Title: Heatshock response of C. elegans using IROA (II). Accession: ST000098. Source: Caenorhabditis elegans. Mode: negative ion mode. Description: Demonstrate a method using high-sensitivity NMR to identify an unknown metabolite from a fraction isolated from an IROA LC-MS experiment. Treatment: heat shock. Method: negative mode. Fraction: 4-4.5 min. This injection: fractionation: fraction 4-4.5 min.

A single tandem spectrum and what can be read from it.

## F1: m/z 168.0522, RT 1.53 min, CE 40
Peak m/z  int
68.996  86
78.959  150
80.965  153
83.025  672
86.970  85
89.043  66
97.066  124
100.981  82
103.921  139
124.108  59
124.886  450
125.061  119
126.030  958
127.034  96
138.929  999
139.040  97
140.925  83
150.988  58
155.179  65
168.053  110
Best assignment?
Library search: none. Formula: undetermined.
